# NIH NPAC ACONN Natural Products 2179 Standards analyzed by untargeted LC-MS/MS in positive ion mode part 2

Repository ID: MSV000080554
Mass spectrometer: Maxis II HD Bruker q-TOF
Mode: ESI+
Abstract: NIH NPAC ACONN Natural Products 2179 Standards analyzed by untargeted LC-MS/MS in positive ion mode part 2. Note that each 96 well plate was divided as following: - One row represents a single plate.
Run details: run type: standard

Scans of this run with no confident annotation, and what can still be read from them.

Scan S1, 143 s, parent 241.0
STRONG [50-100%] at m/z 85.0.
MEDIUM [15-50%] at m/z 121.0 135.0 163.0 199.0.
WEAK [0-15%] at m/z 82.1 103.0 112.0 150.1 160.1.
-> Reads as inorganic or metal-containing ion. A better scan would help confirm this.

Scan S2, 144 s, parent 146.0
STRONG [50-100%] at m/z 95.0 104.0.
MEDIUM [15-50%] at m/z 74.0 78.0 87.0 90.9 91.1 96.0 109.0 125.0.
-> Reads as inorganic or metal-containing ion. A better scan would help confirm this.

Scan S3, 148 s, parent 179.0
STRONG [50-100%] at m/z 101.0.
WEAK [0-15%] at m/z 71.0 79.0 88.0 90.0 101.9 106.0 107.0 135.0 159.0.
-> Ion formula probably C4H12NaO2S2+. Another ion of the same compound would help confirm this.

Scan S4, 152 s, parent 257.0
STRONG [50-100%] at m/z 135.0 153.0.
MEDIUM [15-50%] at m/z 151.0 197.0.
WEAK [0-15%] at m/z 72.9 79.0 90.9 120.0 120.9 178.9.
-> Reads as inorganic or metal-containing ion.

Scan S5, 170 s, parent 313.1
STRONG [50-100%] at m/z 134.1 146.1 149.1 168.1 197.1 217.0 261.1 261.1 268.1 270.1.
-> Ion formula probably C16H18NaO5+. Another ion of the same compound would help confirm this.

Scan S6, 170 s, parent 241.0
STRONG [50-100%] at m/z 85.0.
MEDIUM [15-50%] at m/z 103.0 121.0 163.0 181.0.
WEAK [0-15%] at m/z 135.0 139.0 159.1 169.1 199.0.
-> Reads as inorganic or metal-containing ion.

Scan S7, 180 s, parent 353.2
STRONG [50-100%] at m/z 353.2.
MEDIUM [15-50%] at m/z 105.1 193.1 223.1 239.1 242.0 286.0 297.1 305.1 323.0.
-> Ion formula probably C18H34NaO5+. Another ion of the same compound would help confirm this.

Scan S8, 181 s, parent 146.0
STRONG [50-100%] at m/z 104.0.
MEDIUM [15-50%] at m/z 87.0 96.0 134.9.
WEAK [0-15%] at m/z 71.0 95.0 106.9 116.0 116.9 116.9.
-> Reads as inorganic or metal-containing ion. A better scan would help confirm this.

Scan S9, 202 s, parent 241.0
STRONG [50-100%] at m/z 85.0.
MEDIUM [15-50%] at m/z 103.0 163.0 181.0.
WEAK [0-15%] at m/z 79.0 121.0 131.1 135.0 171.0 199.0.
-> Reads as inorganic or metal-containing ion.

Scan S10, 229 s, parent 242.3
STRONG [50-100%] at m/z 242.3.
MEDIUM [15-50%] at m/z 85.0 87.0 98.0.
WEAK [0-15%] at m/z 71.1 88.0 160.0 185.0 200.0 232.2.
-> Ion formula probably C16H36N+. A better scan would help confirm this.

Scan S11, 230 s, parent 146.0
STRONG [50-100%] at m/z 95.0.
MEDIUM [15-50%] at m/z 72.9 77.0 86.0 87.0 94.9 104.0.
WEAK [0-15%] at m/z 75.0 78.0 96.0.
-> Reads as inorganic or metal-containing ion. A better scan would help confirm this.

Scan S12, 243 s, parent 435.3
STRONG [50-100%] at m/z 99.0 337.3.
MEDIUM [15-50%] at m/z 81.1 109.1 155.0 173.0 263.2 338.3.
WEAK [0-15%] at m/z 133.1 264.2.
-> Probably LPA 18:2, C21H39O7P, as [M+H]+. A better scan would help confirm this.

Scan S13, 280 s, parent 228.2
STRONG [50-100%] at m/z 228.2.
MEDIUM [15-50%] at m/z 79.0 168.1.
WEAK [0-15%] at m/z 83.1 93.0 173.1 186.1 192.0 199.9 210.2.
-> Ion formula probably C14H30NO+. A better scan would help confirm this.

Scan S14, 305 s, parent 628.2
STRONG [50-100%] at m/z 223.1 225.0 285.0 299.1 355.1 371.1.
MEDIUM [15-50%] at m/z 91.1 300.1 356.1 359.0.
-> Reads as siloxane background ion.

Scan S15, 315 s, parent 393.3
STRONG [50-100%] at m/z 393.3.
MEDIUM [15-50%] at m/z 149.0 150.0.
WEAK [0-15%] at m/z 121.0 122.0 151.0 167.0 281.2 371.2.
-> The ion is C22H42NaO4+. A better scan would help confirm this.
